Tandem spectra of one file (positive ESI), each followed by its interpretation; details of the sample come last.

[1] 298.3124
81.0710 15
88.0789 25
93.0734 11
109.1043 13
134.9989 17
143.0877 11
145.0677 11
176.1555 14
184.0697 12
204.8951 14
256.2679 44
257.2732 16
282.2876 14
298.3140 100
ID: Ion formula probably C19H40NO+. A better scan would help confirm this. Some main peaks are unassigned, so the spectrum may be mixed. It comes off at 3.9 min.

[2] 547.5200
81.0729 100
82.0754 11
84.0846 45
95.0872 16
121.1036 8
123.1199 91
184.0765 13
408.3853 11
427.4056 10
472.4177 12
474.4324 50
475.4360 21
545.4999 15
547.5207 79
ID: Ion formula probably C35H67N2O2+. Some main peaks are unassigned, so the spectrum may be mixed. It comes off at 4.2 min.

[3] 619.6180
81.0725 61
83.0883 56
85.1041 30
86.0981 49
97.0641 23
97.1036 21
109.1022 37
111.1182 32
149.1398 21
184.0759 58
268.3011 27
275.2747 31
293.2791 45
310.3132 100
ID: The ion at 310.3132 would be the monomer if this is a proton-bound dimer. Low-mass fragments fit 149.1398 C5H17N4O+, 111.1182 C8H15+, 109.1022 C8H13+, 86.0981 C5H12N+. Formula: undetermined. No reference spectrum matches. It comes off at 3.8 min.

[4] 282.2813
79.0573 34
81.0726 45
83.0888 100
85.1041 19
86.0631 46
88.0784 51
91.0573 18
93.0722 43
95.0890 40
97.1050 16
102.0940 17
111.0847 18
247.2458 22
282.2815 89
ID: Ion formula probably C18H36NO+. A better scan would help confirm this. Some main peaks are unassigned, so the spectrum may be mixed. It comes off at 3.8 min.

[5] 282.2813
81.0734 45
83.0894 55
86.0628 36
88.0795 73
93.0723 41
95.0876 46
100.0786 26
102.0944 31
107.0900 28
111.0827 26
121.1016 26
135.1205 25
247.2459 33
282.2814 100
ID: Ion formula probably C18H36NO+. A better scan would help confirm this. Some main peaks are unassigned, so the spectrum may be mixed. It comes off at 3.9 min.

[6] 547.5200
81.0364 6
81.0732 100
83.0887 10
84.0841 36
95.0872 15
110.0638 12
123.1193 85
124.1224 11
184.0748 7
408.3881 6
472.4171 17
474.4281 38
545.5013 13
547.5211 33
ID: Ion formula probably C35H67N2O2+. Some main peaks are unassigned, so the spectrum may be mixed. It comes off at 4.1 min.

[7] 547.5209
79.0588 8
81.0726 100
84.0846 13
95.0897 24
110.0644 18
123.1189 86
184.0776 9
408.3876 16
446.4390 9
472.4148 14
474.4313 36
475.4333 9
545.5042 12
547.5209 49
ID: Ion formula probably C35H67N2O2+. Some main peaks are unassigned, so the spectrum may be mixed. It comes off at 4.2 min.

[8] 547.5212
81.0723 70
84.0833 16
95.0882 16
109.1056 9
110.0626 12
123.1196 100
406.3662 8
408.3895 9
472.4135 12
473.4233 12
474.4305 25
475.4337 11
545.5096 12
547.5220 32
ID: Ion formula probably C35H67N2O2+. Some main peaks are unassigned, so the spectrum may be mixed. It comes off at 4.1 min.

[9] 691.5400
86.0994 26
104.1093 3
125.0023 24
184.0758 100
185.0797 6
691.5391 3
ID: Ion formula probably C37H76N2O7P+. It comes off at 3.9 min.
Peak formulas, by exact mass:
  691.5391 = C37H76N2O7P+ precursor
  184.0758 = C12H10NO+

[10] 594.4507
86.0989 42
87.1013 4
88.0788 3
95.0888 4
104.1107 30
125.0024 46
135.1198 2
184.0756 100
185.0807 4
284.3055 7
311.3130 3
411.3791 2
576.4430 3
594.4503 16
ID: C31H65NO7P+; most likely C31H64NO7P as [M+H]+. No structure assigned. Likely class: Glycerophospholipids. It comes off at 3.8 min.
Peak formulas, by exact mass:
  594.4503 = C31H65NO7P+ precursor
  184.0756 = C12H10NO+

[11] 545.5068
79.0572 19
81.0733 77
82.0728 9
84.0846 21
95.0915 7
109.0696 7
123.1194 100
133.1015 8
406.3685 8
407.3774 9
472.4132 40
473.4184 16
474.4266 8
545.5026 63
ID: Low-mass fragments fit 133.1015 C10H13+. Formula: undetermined. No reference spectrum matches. It comes off at 3.9 min.

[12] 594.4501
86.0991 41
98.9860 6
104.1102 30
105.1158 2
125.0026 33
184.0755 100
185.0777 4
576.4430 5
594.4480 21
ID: C31H65NO7P+; most likely C31H64NO7P as [M+H]+. No structure assigned. It comes off at 3.7 min.
Peak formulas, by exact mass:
  594.4480 = C31H65NO7P+ precursor
  576.4430 = C31H63NO6P+ (H2O lost)
  184.0755 = C12H10NO+

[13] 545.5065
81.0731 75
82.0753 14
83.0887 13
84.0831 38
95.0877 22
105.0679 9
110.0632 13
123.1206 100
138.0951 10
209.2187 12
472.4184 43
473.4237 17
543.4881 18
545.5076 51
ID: Formula: undetermined. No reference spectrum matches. It comes off at 3.9 min.

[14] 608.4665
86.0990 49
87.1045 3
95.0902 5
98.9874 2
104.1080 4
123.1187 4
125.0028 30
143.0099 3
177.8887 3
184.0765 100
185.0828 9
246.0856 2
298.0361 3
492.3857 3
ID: C32H67NO7P+; most likely C32H66NO7P as [M+H]+. No structure assigned. It comes off at 3.9 min.
Peak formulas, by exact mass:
  184.0765 = C12H10NO+
  104.1080 = C5H14NO+

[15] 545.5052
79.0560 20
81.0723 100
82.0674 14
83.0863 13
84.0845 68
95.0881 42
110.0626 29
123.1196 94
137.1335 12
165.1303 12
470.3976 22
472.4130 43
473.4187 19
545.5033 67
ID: Low-mass fragments fit 137.1335 C10H17+, 83.0863 C6H11+. Formula: undetermined. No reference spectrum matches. It comes off at 3.9 min.

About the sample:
Species: Mus musculus
MS platform: maXis
Material: ear tissue
Project: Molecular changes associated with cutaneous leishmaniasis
